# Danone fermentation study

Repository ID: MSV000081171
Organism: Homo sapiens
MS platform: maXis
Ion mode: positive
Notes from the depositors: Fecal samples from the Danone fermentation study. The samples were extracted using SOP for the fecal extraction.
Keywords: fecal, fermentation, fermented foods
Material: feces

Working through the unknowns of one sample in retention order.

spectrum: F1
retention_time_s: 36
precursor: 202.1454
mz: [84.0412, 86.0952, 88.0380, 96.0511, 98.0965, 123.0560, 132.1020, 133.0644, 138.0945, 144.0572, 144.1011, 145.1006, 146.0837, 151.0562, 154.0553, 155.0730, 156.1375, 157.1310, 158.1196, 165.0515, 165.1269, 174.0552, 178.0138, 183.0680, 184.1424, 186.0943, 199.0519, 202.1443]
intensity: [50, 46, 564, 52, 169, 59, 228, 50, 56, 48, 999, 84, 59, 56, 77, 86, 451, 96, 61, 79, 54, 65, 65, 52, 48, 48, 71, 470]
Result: Small ions: 145.1006 C11H13+, 132.1020 C6H14NO2+, 98.0965 C6H12N+.

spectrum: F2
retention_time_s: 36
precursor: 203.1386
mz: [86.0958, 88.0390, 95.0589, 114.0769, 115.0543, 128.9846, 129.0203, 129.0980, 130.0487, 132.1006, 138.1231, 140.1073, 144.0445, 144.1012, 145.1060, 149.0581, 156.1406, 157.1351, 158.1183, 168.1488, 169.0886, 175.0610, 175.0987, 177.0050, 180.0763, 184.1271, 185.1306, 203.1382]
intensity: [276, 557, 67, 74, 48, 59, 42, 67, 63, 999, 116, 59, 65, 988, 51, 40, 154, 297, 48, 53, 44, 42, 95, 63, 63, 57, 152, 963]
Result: Likely formula C9H18N2O3 ([M+H]+, ion C9H19N2O3+). Likely class: Carboxylic acids and derivatives. Estimated probability 0.92.
Chance of each structure for C9H18N2O3 [M+H]+: 4-amino-4-oxo-2-(pentylamino)butanoic acid, CCCCCNC(CC(N)=O)C(=O)O 0.38; Ala-Ile, CCC(C)C(NC(=O)C(C)N)C(=O)O 0.07; Ala-Leu, CC(C)CC(NC(=O)C(C)N)C(=O)O 0.05; none of these 0.50
Peak assignments: 86.0958: C5H12N+; 88.0390: C3H6NO2+; 140.1073: C8H14NO+ (CH5NO2 lost); 144.1012: C7H14NO2+ (C2H5NO lost); 158.1183: C8H16NO2+ (CH3NO lost); 203.1382: C9H19N2O3+ precursor

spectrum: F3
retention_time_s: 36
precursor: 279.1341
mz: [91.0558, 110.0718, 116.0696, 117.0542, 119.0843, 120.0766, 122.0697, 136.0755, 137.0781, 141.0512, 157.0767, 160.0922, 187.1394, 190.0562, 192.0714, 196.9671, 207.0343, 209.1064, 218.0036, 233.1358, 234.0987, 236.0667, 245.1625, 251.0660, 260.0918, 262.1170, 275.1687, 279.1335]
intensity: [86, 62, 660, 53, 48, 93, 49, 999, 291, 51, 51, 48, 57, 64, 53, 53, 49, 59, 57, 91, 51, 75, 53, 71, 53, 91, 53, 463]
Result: [M+H]+ of C14H18N2O4; a weak lead is tyrosyl-proline, NC(Cc1ccc(O)cc1)C(=O)N1CCCC1C(=O)O or something close to it. Estimated probability 0.58.
Chance of each structure for C14H18N2O4 [M+H]+: tyrosyl-proline, NC(Cc1ccc(O)cc1)C(=O)N1CCCC1C(=O)O 0.22; none of these 0.78
Peak assignments: 116.0696: C5H10NO2+; 117.0542: C5H9O3+; 136.0755: C8H10NO+; 157.0767: C10H9N2+; 279.1335: C14H19N2O4+ precursor

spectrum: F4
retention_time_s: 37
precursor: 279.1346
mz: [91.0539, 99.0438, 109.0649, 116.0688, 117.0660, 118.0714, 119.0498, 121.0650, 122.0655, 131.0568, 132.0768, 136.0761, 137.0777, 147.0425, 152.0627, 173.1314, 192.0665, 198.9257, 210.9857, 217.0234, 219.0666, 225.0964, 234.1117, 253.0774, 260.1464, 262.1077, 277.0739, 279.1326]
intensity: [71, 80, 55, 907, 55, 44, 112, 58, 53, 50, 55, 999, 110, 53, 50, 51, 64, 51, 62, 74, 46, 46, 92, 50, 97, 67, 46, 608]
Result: Likely tyrosyl-proline, NC(Cc1ccc(O)cc1)C(=O)N1CCCC1C(=O)O or a close isomer (C14H18N2O4, [M+H]+). Likely class: Carboxylic acids and derivatives. Estimated probability 0.81.
Chance of each structure for C14H18N2O4 [M+H]+: tyrosyl-proline, NC(Cc1ccc(O)cc1)C(=O)N1CCCC1C(=O)O 0.81; none of these 0.19
Peak assignments: 91.0539: C7H7+; 99.0438: C5H7O2+; 109.0649: C7H9O+; 117.0660: C4H9N2O2+; 119.0498: C8H7O+; 121.0650: C8H9O+; 136.0761: C8H10NO+; 173.1314: C13H17+; 234.1117: C13H16NO3+ (CH3NO lost); 262.1077: C14H16NO4+ (NH3 lost); 279.1326: C14H19N2O4+ precursor

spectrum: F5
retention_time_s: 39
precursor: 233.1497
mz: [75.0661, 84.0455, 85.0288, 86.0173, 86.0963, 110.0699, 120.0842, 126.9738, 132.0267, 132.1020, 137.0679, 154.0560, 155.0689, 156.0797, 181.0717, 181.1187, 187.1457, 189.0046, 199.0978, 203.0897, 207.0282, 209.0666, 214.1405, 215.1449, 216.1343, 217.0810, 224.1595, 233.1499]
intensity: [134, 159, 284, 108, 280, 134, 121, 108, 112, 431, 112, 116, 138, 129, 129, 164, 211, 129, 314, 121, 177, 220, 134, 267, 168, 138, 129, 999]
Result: Ion formula C10H21N2O4+; adduct and structure open.

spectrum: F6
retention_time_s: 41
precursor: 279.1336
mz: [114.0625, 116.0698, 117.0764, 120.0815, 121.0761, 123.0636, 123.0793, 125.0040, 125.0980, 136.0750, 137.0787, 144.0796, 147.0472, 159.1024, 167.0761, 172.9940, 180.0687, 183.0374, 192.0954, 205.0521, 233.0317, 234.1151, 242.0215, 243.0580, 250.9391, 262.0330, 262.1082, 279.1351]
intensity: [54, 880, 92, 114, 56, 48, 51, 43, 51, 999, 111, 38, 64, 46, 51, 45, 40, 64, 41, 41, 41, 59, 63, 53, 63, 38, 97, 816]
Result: [M+H]+ of C14H18N2O4; a weak lead is tyrosyl-proline, NC(Cc1ccc(O)cc1)C(=O)N1CCCC1C(=O)O or something close to it. Likely class: Carboxylic acids and derivatives. Estimated probability 0.52.
Chance of each structure for C14H18N2O4 [M+H]+: tyrosyl-proline, NC(Cc1ccc(O)cc1)C(=O)N1CCCC1C(=O)O 0.52; none of these 0.48
Peak assignments: 116.0698: C5H10NO2+; 120.0815: C8H10N+; 121.0761: C7H9N2+; 136.0750: C8H10NO+; 262.1082: C14H16NO4+ (NH3 lost); 279.1351: C14H19N2O4+ precursor

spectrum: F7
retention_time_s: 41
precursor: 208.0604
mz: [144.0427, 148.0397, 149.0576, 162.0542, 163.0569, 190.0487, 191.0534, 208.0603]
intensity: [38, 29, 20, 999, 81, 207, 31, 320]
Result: Likely formula C10H9NO4 ([M+H]+, ion C10H10NO4+). This scan alone may not settle the call. Estimated probability 0.92.
Peak assignments: 162.0542: C9H8NO2+ (CH2O2 lost); 190.0487: C10H8NO3+ (H2O lost); 208.0603: C10H10NO4+ precursor

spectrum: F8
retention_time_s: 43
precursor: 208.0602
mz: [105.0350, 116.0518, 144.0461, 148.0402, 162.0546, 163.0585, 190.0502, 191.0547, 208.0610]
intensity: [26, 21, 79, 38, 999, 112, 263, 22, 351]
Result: Likely formula C10H9NO4 ([M+H]+, ion C10H10NO4+). This scan alone may not settle the call. Estimated probability 0.92.
Peak assignments: 162.0546: C9H8NO2+ (CH2O2 lost); 190.0502: C10H8NO3+ (H2O lost); 208.0610: C10H10NO4+ precursor
